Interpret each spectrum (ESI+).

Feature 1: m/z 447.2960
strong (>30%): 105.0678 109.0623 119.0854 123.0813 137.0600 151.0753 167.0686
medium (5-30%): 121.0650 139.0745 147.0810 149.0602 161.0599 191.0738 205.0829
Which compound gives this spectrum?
Low-mass fragments fit 123.0813 C8H11O+, 119.0854 C9H11+. No confident formula. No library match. RT = 6.4 min

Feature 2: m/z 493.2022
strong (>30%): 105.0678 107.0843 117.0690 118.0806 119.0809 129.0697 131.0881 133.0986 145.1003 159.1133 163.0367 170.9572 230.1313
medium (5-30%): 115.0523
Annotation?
Best ion formula, uncertain: C23H34NaO10+. RT = 6.0 min.
Peaks: 117.0690: C9H9+; 145.1003: C11H13+; 163.0367: C7H8NaO3+

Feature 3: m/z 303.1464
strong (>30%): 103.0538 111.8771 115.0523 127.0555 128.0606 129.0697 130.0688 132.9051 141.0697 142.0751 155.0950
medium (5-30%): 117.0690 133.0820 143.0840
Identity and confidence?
Low-mass fragments fit 141.0697 C11H9+, 127.0555 C10H7+. No confident formula. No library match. RT = 4.8 min

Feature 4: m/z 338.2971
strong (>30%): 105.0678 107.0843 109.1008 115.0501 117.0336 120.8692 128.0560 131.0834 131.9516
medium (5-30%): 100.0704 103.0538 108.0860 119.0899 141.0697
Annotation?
No confident formula. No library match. RT = 6.5 min

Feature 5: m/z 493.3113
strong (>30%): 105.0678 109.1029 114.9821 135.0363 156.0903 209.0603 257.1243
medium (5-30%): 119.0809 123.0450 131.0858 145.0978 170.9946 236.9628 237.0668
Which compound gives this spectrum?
Low-mass fragments fit 131.0858 C10H11+, 123.0450 C7H7O2+, 119.0809 C4H11N2O2+. No confident formula. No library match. RT = 6.8 min

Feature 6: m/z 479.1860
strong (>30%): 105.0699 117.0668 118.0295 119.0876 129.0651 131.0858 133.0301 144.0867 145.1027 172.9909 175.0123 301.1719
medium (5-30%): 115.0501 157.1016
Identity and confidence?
Low-mass fragments fit 157.1016 C12H13+, 131.0858 C10H11+, 105.0699 C8H9+. No confident formula. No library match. RT = 6.0 min

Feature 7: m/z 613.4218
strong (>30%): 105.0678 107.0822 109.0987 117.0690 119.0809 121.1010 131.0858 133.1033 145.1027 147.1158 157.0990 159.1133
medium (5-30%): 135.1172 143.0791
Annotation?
Low-mass fragments fit 135.1172 C10H15+, 131.0858 C10H11+, 121.1010 C9H13+, 119.0809 C4H11N2O2+. No confident formula. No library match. RT = 7.0 min

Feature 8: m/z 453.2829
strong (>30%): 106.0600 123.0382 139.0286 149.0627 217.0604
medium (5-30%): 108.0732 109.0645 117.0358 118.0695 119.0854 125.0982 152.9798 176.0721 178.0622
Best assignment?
Low-mass fragments fit 119.0854 C9H11+. No confident formula. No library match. RT = 7.0 min

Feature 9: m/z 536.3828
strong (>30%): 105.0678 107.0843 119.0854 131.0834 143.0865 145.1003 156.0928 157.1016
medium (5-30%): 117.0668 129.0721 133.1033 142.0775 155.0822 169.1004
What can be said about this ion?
Low-mass fragments fit 157.1016 C12H13+, 143.0865 C11H11+, 119.0854 C9H11+. No confident formula. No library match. RT = 8.0 min

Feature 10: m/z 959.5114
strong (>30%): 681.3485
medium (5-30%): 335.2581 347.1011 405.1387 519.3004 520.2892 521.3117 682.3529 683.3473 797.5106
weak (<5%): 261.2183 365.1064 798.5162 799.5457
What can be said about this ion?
[M+H]+ of C48H78O19; a weak lead is 3-Glu(1-2)Glu-28-Glu Hederagenin (NMR), CC1(C)CCC2(C(=O)OC3OC(CO)C(O)C(O)C3O)CCC3(C)C(=CCC4C5(C)CCC(OC6OC(CO)C(O)C(O)C6OC6OC(CO)C(O)C(O)C6O)C(C)(CO)C5CCC43C)C2C1 or something close to it. The call may need more than this one scan. RT = 6.3 min.
Peaks: 335.2581: C21H35O3+; 365.1064: C14H21O11+; 405.1387: C17H25O11+; 683.3473: C31H55O16+; 797.5106: C43H73O13+

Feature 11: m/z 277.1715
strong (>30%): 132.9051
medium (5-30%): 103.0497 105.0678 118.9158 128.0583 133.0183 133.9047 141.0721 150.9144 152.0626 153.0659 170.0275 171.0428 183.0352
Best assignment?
No confident formula. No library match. RT = 4.7 min

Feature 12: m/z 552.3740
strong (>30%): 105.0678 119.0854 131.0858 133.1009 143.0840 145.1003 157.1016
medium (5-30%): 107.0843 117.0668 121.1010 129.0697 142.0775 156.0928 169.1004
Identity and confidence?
Low-mass fragments fit 157.1016 C12H13+, 133.1009 C10H13+, 131.0858 C10H11+, 121.1010 C9H13+, 119.0854 C9H11+. No confident formula. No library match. RT = 8.0 min

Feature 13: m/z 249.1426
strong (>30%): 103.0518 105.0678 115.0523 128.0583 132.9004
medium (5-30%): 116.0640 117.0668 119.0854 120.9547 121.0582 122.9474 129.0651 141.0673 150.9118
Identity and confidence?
Low-mass fragments fit 119.0854 C9H11+. No confident formula. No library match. RT = 5.3 min

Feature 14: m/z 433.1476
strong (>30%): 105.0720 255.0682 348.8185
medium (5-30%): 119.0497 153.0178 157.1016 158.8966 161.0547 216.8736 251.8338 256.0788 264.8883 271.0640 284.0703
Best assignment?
Best ion formula, uncertain: C22H25O9+. A better scan would help confirm this. Much of the strong signal is not assigned to this ion. RT = 5.6 min

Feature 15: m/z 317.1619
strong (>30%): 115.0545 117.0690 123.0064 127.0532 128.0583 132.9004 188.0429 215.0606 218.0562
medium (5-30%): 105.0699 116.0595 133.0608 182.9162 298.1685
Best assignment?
Low-mass fragments fit 115.0545 C9H7+, 105.0699 C8H9+. No confident formula. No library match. RT = 5.1 min

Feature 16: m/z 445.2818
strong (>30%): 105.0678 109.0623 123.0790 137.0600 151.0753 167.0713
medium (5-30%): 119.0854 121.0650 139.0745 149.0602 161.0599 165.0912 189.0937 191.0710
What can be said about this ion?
Low-mass fragments fit 119.0854 C9H11+. No confident formula. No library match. RT = 6.6 min

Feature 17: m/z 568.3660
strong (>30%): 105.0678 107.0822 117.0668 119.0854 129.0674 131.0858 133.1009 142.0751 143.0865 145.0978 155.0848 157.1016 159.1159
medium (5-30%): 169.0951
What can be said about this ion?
Low-mass fragments fit 157.1016 C12H13+, 143.0865 C11H11+, 133.1009 C10H13+, 131.0858 C10H11+, 119.0854 C9H11+. No confident formula. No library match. RT = 6.9 min

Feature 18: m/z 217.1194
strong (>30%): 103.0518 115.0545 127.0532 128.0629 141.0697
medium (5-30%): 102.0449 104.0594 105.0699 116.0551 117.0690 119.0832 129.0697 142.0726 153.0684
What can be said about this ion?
Best ion formula, uncertain: C12H18NaO2+. RT = 4.9 min.
Peaks: 105.0699: C8H9+; 115.0545: C9H7+; 117.0690: C9H9+

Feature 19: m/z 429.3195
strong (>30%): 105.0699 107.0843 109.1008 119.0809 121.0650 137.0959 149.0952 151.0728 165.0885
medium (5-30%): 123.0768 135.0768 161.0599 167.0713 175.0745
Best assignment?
Low-mass fragments fit 119.0809 C4H11N2O2+, 105.0699 C8H9+. No confident formula. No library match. RT = 7.1 min

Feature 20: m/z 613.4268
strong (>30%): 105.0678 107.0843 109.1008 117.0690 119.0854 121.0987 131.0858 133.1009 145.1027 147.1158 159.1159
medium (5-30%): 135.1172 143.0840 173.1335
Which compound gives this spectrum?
Best ion formula, uncertain: C41H57O4+. A better scan would help confirm this. RT = 6.2 min.
Peaks: 107.0843: C8H11+; 109.1008: C8H13+; 117.0690: C9H9+; 119.0854: C9H11+; 131.0858: C10H11+; 133.1009: C10H13+; 135.1172: C10H15+; 147.1158: C11H15+; 159.1159: C12H15+; 173.1335: C13H17+

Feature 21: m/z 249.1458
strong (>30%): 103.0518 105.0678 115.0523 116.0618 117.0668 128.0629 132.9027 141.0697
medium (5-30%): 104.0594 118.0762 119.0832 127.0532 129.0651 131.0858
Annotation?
Best ion formula, uncertain: C15H21O3+. The call may need more than this one scan. Much of the strong signal is not assigned to this ion. RT = 5.1 min

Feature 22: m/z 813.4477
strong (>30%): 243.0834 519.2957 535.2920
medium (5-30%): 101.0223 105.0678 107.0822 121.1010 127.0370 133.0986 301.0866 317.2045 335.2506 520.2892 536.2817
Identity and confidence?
Low-mass fragments fit 121.1010 C9H13+. No confident formula. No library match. RT = 6.1 min

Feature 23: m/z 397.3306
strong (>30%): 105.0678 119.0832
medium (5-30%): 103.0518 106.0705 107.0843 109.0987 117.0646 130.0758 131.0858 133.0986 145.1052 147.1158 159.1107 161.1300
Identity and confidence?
Low-mass fragments fit 131.0858 C10H11+, 117.0646 C4H9N2O2+. No confident formula. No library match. RT = 6.9 min

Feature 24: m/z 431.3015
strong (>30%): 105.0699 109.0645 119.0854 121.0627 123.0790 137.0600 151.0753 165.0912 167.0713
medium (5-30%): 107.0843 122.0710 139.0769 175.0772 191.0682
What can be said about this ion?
Low-mass fragments fit 119.0854 C9H11+, 105.0699 C8H9+. No confident formula. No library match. RT = 7.0 min

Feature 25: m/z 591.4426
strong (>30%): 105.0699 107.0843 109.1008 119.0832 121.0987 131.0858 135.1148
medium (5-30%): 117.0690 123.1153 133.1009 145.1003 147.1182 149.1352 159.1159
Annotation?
Low-mass fragments fit 133.1009 C10H13+, 131.0858 C10H11+, 105.0699 C8H9+. No confident formula. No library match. RT = 6.4 min

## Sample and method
Organism: Tasmannia piperita
MS platform: Xevo G2 XS Tof
Preparation in this study: Plant extract analysed by UPLC-QTOF (Xevo G2 XS) in data-dependent acquisition mode.
Sample metadata: material: plant extract
Dataset: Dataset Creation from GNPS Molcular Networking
